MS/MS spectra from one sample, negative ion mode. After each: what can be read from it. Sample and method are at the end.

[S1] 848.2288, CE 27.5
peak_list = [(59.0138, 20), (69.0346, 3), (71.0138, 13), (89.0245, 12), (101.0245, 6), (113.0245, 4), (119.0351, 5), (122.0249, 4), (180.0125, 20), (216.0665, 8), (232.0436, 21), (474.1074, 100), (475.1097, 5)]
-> Small ions: 101.0245 C4H5O3-, 89.0245 C3H5O3-, 71.0138 C3H3O2-, 59.0138 C2H3O2-.

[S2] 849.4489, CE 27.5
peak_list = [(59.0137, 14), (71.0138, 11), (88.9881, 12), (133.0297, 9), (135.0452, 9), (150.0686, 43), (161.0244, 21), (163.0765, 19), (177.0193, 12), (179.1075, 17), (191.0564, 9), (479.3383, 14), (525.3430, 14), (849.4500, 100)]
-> Tentative composition C41H69O18-. (p = 0.60).
Fragment ions: m/z 59.0137 C2H3O2-; m/z 71.0138 C3H3O2-; m/z 88.9881 C2HO4-; m/z 133.0297 C8H5O2-; m/z 135.0452 C8H7O2-; m/z 150.0686 C9H10O2-•; m/z 161.0244 C9H5O3-; m/z 163.0765 C10H11O2-; m/z 177.0193 C9H5O4-; m/z 179.1075 C11H15O2-; m/z 191.0564 C7H11O6-; m/z 479.3383 C28H47O6-; m/z 525.3430 C29H49O8-; m/z 849.4500 C41H69O18- (precursor)

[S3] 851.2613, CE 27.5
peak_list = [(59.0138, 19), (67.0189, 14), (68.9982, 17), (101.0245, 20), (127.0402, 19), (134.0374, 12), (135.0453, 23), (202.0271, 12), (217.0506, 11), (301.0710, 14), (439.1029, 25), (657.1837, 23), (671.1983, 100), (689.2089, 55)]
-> Tentative composition C39H47O21-. (p = 0.69).
Fragment ions: m/z 59.0138 C2H3O2-; m/z 67.0189 C4H3O-; m/z 68.9982 C3HO2-; m/z 101.0245 C4H5O3-; m/z 127.0402 C6H7O3-; m/z 134.0374 C8H6O2-•; m/z 135.0453 C8H7O2-; m/z 202.0271 C11H6O4-•; m/z 217.0506 C12H9O4-; m/z 657.1837 C32H33O15-; m/z 671.1983 C33H35O15-; m/z 689.2089 C33H37O16-

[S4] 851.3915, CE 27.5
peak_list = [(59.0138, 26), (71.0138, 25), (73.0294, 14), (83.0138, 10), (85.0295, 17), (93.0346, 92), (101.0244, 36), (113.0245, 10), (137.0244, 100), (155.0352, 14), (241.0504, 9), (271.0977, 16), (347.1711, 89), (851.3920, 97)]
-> Tentative composition C39H63O20-. (p = 0.65).
Fragment ions: m/z 59.0138 C2H3O2-; m/z 71.0138 C3H3O2-; m/z 73.0294 C3H5O2-; m/z 83.0138 C4H3O2-; m/z 85.0295 C4H5O2-; m/z 93.0346 C6H5O-; m/z 101.0244 C4H5O3-; m/z 113.0245 C5H5O3-; m/z 137.0244 C7H5O3-; m/z 155.0352 C7H7O4-; m/z 241.0504 C14H9O4-; m/z 271.0977 C16H15O4-; m/z 347.1711 C16H27O8-; m/z 851.3920 C39H63O20- (precursor)

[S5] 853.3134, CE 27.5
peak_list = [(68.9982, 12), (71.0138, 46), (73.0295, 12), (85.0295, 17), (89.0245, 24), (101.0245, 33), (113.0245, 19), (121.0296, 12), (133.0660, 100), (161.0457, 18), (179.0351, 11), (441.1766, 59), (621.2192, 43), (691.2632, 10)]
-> Tentative composition C40H53O20-. (p = 0.60).
Fragment ions: m/z 68.9982 C3HO2-; m/z 71.0138 C3H3O2-; m/z 73.0295 C3H5O2-; m/z 85.0295 C4H5O2-; m/z 89.0245 C3H5O3-; m/z 101.0245 C4H5O3-; m/z 113.0245 C5H5O3-; m/z 121.0296 C7H5O2-; m/z 133.0660 C9H9O-; m/z 161.0457 C6H9O5-; m/z 179.0351 C9H7O4-; m/z 441.1766 C21H29O10-; m/z 621.2192 C30H37O14-; m/z 691.2632 C34H43O15-

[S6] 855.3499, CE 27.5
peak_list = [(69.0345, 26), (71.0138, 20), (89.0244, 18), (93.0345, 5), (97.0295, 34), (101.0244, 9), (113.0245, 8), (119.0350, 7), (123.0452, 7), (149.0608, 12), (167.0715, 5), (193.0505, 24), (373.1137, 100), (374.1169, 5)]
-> Small ions: 123.0452 C7H7O2-, 119.0350 C4H7O4-, 113.0245 C5H5O3-, 101.0244 C4H5O3-, 97.0295 C5H5O2-, 93.0345 C6H5O-, 89.0244 C3H5O3-, 71.0138 C3H3O2-, 69.0345 C4H5O-.

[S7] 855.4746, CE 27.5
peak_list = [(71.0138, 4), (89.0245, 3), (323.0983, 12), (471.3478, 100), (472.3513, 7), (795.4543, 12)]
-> [M+CH3COO]- of C42H68O14; a weak lead is Dipsacussaponin A, CC1(C)CCC2(C(=O)OC3OC(COC4OC(CO)C(O)C(O)C4O)C(O)C(O)C3O)CCC3(C)C(=CCC4C5(C)CCC(O)C(C)(CO)C5CCC43C)C2C1 or something close to it. (p = 0.52).
Fragment ions: m/z 323.0983 C12H19O10-; m/z 471.3478 C30H47O4-; m/z 795.4543 C42H67O14- loss of C2H4O2
Possible structures for C42H68O14 [M+CH3COO]- (probability): CC1(C)CCC2(C(=O)OC3OC(CO)C(OC4OC(CO)C(O)C(O)C4O)C(O)C3O)C(O)CC3(C)C(=CCC4C5(C)CCC(O)C(C)(C)C5CCC43C)C2C1, p=0.08; CC1(C)CCC2(C(=O)OC3OC(COC4OC(CO)C(O)C(O)C4O)C(O)C(O)C3O)C(O)CC3(C)C(=CCC4C5(C)CCC(O)C(C)(C)C5CCC43C)C2C1, p=0.06; Dipsacussaponin A, CC1(C)CCC2(C(=O)OC3OC(COC4OC(CO)C(O)C(O)C4O)C(O)C(O)C3O)CCC3(C)C(=CCC4C5(C)CCC(O)C(C)(CO)C5CCC43C)C2C1, p=0.06; other, p=0.80

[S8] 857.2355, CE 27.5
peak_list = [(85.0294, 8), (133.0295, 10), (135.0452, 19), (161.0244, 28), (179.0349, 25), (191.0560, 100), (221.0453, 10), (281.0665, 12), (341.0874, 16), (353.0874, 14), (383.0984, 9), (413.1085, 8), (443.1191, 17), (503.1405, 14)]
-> Likely formula C36H44O21 ([M+HCOO]-, ion C37H45O23-). (p = 0.71).
Fragment ions: m/z 85.0294 C4H5O2-; m/z 133.0295 C8H5O2-; m/z 135.0452 C8H7O2-; m/z 161.0244 C9H5O3-; m/z 179.0349 C9H7O4-; m/z 191.0560 C7H11O6-; m/z 221.0453 C11H9O5-; m/z 281.0665 C13H13O7-; m/z 383.0984 C17H19O10-; m/z 413.1085 C18H21O11-; m/z 443.1191 C19H23O12-; m/z 503.1405 C21H27O14-
